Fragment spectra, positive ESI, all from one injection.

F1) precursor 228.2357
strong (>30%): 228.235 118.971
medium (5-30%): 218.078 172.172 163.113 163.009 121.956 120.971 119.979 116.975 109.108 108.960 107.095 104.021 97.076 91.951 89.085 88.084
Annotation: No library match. Formula: undetermined. tR 3.8 min.

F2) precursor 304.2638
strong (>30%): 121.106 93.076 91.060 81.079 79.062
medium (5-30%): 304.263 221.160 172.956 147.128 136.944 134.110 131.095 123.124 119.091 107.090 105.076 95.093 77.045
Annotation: Best ion formula, uncertain: C20H34NO+. A better scan would help confirm this. Some main peaks are unassigned, so the spectrum may be mixed. tR 4.1 min.

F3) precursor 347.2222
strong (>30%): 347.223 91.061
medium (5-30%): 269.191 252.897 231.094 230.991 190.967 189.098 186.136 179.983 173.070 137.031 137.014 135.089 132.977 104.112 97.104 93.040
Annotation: Best ion formula, uncertain: C21H31O4+. A better scan would help confirm this. Some main peaks are unassigned, so the spectrum may be mixed. tR 3.8 min.

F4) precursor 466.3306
strong (>30%): 466.328 [precursor] 294.319 [C20H40N+] 84.088
medium (5-30%): 464.304 392.297 [C20H43NO4P+] 312.329 [C20H42NO+] 295.320 292.304 [C20H38N+] 155.014 125.006 98.991 95.093 82.073
weak (<5%): 448.320 [C23H47NO5P+] 313.332 293.302 184.077 83.091
Annotation: A weak lead: LPE O-18:1, C23H48NO6P, [M+H]+. Confidence 0.56. tR 3.8 min.

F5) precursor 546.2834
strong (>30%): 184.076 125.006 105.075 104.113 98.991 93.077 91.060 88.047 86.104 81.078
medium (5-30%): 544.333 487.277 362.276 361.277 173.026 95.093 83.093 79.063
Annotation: Best ion formula, uncertain: C26H45NO9P+. Some main peaks are unassigned, so the spectrum may be mixed. tR 3.9 min.

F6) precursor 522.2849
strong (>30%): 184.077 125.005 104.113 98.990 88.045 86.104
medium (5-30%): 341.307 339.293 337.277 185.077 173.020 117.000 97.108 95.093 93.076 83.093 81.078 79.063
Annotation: A weak lead: LPS 18:2, C24H44NO9P, [M+H]+. Some main peaks are unassigned, so the spectrum may be mixed. tR 4.2 min.

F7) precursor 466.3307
strong (>30%): 294.318 [C20H40N+] 98.991 84.088
medium (5-30%): 466.330 [precursor] 464.316 448.320 [C23H47NO5P+] 392.298 312.329 [C20H42NO+] 295.323 292.300 [C20H38N+] 155.015 125.006 117.002 95.091 89.068 83.091 82.072 81.077
Annotation: A weak lead: LPE O-18:1, C23H48NO6P, [M+H]+. Confidence 0.58. tR 3.8 min.

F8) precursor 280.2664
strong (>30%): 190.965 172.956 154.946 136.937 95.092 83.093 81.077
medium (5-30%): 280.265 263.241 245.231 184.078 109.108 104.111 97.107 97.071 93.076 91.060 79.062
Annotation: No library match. Formula: undetermined. Precursor loses NH3 to 263.241, H2O + NH3 to 245.231. tR 3.9 min.

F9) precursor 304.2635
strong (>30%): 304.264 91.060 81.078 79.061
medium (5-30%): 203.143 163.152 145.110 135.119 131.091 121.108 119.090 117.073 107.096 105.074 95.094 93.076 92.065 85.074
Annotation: Best ion formula, uncertain: C20H34NO+. A better scan would help confirm this. Some main peaks are unassigned, so the spectrum may be mixed. tR 4.1 min.

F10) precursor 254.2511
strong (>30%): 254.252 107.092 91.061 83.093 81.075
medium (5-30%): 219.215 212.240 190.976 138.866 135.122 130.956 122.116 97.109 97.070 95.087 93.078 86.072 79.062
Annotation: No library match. Formula: undetermined. Precursor loses H2O + NH3 to 219.215, C2H2O to 212.240. tR 3.8 min.

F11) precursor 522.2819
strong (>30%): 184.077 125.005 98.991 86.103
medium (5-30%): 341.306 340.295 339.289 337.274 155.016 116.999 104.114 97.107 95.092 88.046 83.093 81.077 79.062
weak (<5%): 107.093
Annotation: A weak lead: LPS 18:2, C24H44NO9P, [M+H]+. Some main peaks are unassigned, so the spectrum may be mixed. tR 4.2 min.

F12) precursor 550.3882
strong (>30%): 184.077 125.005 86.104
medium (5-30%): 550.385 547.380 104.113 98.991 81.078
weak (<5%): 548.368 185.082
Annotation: A weak lead: LPC 20:1, C28H56NO7P, [M+H]+. tR 3.8 min.

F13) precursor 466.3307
strong (>30%): 466.330 [precursor] 294.317 [C20H40N+] 98.991
medium (5-30%): 464.316 448.319 [C23H47NO5P+] 313.334 312.328 [C20H42NO+] 295.319 292.301 [C20H38N+] 155.015 125.004 95.092 84.088 81.075
weak (<5%): 293.310
Annotation: Likely formula C23H48NO6P ([M+H]+, ion C23H49NO6P+). Likely class: Glycerophospholipids. Confidence 0.78. tR 3.8 min.

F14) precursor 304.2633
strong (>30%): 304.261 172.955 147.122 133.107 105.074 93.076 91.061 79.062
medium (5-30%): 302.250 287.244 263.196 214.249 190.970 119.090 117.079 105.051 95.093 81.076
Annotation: Best ion formula, uncertain: C20H34NO+. A better scan would help confirm this. Some main peaks are unassigned, so the spectrum may be mixed. tR 4.1 min.

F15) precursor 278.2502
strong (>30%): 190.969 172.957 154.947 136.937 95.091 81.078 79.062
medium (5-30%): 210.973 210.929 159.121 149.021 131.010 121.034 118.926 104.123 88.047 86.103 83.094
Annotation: Best ion formula, uncertain: C18H32NO+. A better scan would help confirm this. Some main peaks are unassigned, so the spectrum may be mixed. tR 3.9 min.

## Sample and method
Source: Mus musculus
Acquired on: impact
Material: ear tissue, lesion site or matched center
Extract: aqueous (50% methanol)
Time: 8 weeks post-infection
Treatment: uninfected control
Data set: Leishmania major ear infection Apr 2017
Tags: cutaneous leishmaniasis, ear
